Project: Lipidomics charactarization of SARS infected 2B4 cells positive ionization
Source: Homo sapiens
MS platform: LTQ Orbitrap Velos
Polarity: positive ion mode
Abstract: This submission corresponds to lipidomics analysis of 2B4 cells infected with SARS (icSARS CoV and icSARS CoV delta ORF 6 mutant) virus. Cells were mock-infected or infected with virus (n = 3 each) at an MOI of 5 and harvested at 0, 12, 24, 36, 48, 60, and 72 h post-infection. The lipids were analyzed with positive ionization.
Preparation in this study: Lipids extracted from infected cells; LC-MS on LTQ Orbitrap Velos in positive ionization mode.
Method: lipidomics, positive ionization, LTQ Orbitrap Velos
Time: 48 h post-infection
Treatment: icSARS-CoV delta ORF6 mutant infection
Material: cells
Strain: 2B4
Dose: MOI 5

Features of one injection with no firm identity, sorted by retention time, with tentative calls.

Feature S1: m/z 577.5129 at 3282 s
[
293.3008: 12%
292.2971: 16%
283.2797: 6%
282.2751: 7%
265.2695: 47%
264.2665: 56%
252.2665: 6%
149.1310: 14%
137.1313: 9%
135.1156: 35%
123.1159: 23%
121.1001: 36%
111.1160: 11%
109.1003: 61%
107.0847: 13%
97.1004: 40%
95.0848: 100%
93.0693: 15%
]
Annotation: Fragment formulas: 109.1003 C8H13+, 97.1004 C7H13+, 95.0848 C7H11+. Best ion formula, uncertain: C37H69O4+.

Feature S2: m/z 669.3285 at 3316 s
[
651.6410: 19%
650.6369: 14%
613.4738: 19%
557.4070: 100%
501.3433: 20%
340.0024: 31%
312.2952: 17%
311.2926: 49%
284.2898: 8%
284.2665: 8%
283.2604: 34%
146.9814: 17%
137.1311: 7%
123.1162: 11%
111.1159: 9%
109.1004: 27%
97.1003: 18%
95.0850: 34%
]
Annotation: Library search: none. No formula scored well. Fragments with one fitting formula: 137.1311 C10H17+, 123.1162 C9H15+, 111.1159 C8H15+, 109.1004 C8H13+, 97.1003 C7H13+, 95.0850 C7H11+.

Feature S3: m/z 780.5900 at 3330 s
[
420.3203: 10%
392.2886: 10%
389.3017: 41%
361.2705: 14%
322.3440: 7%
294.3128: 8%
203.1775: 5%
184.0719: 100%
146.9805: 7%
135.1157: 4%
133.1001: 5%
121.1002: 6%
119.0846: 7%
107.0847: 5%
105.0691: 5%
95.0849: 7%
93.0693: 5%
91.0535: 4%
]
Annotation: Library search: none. No formula scored well. Fragments with one fitting formula: 121.1002 C9H13+, 119.0846 C9H11+, 95.0849 C7H11+, 93.0693 C7H9+.

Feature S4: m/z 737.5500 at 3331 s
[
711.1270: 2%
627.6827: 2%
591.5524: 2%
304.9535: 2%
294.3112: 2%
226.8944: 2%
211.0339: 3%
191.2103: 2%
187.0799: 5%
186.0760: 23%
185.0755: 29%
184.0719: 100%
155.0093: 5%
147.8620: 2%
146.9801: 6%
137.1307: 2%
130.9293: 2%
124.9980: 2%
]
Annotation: A weak lead: SM 37:5;O2, C42H77N2O6P, [M+H]+. This scan alone may not settle the call.

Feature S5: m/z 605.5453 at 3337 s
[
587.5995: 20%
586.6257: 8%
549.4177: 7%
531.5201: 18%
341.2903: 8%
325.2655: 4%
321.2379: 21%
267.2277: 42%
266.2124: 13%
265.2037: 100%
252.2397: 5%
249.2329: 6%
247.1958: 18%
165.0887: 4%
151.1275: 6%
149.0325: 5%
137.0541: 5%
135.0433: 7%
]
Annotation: Composition C39H73O4+; not identified further. This scan alone may not settle the call.

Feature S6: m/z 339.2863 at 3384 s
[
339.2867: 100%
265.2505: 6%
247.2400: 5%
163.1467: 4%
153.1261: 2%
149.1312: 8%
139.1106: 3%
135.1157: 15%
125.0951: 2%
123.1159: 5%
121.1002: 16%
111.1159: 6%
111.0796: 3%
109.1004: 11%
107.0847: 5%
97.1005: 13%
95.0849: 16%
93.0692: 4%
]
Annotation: Assigned ions: 149.1312 C11H17+, 135.1157 C10H15+, 121.1002 C9H13+, 109.1004 C8H13+, 97.1005 C7H13+, 95.0849 C7H11+. C21H39O3+; most likely C21H40O4 as [M+H-H2O]+. No structure assigned.

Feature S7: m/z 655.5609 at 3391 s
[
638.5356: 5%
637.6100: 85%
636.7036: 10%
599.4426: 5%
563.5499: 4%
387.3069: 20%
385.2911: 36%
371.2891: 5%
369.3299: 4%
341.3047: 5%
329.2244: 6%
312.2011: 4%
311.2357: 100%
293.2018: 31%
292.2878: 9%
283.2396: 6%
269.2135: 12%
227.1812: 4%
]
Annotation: Composition C43H75O4+; not identified further. This scan alone may not settle the call. Much of the strong signal is not assigned to this ion.

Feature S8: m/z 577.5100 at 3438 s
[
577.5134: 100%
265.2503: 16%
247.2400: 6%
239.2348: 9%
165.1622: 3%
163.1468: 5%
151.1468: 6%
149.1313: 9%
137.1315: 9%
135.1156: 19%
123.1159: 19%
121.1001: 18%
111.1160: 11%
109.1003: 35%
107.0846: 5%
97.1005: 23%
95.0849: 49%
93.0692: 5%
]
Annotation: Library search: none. No formula scored well. Fragments with one fitting formula: 149.1313 C11H17+, 135.1156 C10H15+, 123.1159 C9H15+, 121.1001 C9H13+, 111.1160 C8H15+, 109.1003 C8H13+, 97.1005 C7H13+, 95.0849 C7H11+.

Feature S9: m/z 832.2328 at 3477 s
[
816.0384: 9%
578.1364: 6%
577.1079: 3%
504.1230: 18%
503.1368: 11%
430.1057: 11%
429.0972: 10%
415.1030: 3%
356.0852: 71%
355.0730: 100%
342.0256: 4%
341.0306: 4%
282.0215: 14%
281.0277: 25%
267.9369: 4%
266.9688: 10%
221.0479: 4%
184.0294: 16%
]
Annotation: Reads as siloxane background ion. This scan alone may not settle the call.

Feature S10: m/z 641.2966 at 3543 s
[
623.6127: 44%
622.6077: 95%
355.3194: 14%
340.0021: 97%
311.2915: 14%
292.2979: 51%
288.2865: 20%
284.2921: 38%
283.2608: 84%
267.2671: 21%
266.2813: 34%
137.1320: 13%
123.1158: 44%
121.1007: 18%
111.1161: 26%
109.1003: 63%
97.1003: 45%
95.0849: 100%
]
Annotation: Fragments: 283.2608 C18H35O2+, 123.1158 C9H15+, 111.1161 C8H15+, 109.1003 C8H13+, 97.1003 C7H13+, 95.0849 C7H11+. Best ion formula, uncertain: C28H49O16+.

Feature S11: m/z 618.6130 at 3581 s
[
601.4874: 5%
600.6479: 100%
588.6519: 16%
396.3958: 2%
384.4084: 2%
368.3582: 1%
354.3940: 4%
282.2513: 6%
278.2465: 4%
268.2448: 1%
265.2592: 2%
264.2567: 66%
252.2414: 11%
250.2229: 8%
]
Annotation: Reads as inorganic or metal-containing ion.

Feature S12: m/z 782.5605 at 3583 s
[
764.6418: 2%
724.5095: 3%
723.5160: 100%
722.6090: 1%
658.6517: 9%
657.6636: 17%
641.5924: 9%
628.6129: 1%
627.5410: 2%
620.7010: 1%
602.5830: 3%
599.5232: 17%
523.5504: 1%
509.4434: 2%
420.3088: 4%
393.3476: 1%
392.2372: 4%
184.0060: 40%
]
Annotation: Composition C42H82NNaO8P+; not identified further. This scan alone may not settle the call.

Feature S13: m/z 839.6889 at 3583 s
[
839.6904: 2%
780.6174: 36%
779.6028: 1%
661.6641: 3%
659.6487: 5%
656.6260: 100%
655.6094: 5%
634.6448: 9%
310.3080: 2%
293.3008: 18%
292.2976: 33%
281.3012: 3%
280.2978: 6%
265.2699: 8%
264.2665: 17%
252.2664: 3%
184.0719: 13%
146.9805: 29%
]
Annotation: Fragments: 780.6174 C44H88NNaO6P+, 656.6260 C42H83NNaO2+, 292.2976 C20H38N+, 146.9805 C2H5NaO4P+. C47H97N2NaO6P+; most likely C47H97N2O6P as [M+Na]+. No structure assigned. Class: Sphingolipids.

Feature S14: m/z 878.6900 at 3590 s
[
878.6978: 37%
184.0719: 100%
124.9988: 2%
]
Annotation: C52H97NO7P+; most likely C52H96NO7P as [M+H]+. No structure assigned.

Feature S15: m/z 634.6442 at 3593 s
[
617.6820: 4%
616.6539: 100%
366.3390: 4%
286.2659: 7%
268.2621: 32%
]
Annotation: Composition C42H84NO2+; not identified further. This scan alone may not settle the call. Much of the strong signal is not assigned to this ion.

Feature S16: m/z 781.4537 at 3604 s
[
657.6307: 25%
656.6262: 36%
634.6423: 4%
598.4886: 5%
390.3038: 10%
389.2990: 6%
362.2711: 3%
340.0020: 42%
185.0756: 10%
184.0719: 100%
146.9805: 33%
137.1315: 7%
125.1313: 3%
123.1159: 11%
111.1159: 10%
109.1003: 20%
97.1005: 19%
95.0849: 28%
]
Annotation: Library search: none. No formula scored well. Fragments with one fitting formula: 137.1315 C10H17+, 123.1159 C9H15+, 111.1159 C8H15+, 109.1003 C8H13+, 97.1005 C7H13+, 95.0849 C7H11+.

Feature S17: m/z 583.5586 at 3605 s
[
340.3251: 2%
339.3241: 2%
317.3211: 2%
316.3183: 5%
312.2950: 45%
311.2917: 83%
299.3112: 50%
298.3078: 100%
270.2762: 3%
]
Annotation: Best ion formula, uncertain: C37H75O4+. This scan alone may not settle the call.

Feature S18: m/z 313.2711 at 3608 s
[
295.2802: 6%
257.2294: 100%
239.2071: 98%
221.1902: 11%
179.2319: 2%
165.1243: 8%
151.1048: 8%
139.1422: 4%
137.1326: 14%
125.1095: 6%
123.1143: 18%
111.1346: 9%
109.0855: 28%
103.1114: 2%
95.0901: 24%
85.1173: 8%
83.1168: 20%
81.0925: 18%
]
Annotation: Best ion formula, uncertain: C19H37O3+. This scan alone may not settle the call. Much of the strong signal is not assigned to this ion.

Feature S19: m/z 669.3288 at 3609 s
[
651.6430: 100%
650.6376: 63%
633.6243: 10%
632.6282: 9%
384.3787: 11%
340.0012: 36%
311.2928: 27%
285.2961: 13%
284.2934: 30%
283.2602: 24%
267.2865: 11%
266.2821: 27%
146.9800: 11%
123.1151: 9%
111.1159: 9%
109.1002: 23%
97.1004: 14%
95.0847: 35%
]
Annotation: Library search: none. No formula scored well. Fragments with one fitting formula: 111.1159 C8H15+, 109.1002 C8H13+, 97.1004 C7H13+, 95.0847 C7H11+.

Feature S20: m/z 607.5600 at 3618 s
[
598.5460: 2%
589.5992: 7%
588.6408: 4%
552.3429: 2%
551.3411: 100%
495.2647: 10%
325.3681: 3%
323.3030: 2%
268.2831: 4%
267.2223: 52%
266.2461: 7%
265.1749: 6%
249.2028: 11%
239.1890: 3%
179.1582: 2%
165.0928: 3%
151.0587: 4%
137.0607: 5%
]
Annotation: Composition C39H75O4+; not identified further. This scan alone may not settle the call.

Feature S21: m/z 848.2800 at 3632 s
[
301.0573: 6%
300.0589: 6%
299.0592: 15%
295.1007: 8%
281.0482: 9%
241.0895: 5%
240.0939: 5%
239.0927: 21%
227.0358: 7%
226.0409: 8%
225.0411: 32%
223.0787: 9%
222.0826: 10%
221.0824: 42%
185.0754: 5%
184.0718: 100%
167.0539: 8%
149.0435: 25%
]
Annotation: Reads as siloxane background ion.

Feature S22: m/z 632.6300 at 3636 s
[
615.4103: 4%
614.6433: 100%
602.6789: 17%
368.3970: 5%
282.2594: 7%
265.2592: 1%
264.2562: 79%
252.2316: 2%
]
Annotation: Best ion formula, uncertain: C42H82NO2+. This scan alone may not settle the call. Much of the strong signal is not assigned to this ion.

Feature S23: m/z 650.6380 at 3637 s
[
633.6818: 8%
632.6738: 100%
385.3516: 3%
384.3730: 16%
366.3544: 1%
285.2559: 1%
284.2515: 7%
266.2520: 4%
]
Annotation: Best ion formula, uncertain: C42H84NO3+.

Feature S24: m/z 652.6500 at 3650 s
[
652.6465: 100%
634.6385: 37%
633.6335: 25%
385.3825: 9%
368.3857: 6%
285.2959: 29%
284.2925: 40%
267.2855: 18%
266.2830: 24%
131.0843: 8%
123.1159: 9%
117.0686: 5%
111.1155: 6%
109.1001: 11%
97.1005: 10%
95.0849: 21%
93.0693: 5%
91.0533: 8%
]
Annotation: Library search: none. No formula scored well. Neutral losses: H2O to 634.6385. Fragments with one fitting formula: 131.0843 C10H11+, 123.1159 C9H15+, 111.1155 C8H15+, 109.1001 C8H13+, 97.1005 C7H13+, 95.0849 C7H11+, 93.0693 C7H9+, 91.0533 C7H7+. Commonly read as 91.0533 (benzyl or tropylium), though other structures fit.

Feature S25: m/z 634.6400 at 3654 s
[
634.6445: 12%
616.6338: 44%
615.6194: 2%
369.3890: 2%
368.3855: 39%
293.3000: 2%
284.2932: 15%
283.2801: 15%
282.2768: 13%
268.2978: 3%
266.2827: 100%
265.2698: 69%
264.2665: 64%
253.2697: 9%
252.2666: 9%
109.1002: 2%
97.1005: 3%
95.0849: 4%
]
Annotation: Reads as inorganic or metal-containing ion. This scan alone may not settle the call.
